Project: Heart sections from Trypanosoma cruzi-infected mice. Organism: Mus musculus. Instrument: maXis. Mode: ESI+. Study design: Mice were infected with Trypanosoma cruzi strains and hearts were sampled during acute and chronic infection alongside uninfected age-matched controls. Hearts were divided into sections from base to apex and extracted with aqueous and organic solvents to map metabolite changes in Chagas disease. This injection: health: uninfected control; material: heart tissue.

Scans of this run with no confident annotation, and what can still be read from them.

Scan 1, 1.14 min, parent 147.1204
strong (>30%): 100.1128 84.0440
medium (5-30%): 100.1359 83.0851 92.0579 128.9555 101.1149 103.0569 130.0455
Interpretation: Likely formula C8H18S ([M+H]+, ion C8H19S+). Some main peaks are unassigned, so the spectrum may be mixed.

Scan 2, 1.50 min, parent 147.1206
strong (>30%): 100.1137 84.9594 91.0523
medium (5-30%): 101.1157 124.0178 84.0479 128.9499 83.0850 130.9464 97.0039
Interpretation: Best ion formula, uncertain: C8H19S+. Some main peaks are unassigned, so the spectrum may be mixed.

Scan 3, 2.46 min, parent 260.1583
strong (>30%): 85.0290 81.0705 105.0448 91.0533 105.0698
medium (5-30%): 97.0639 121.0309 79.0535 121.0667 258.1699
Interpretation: Formula candidates: C11H22N3O4+, score 0.09.

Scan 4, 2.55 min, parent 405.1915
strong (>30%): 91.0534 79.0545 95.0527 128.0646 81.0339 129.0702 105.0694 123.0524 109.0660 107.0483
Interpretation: Not annotated.

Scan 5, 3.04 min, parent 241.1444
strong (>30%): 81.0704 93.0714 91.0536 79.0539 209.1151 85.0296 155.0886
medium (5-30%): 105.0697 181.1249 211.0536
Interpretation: Best ion formula, uncertain: C13H21O4+.

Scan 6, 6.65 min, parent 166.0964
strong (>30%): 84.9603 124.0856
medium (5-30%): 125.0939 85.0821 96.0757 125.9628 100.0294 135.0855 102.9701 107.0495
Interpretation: Best ion formula, uncertain: C8H12N3O+. A better scan would help confirm this. Some main peaks are unassigned, so the spectrum may be mixed.

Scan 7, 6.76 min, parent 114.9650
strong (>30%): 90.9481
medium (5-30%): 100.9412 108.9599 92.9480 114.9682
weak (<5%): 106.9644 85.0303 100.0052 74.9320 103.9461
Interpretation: Likely inorganic or metal-containing ion.
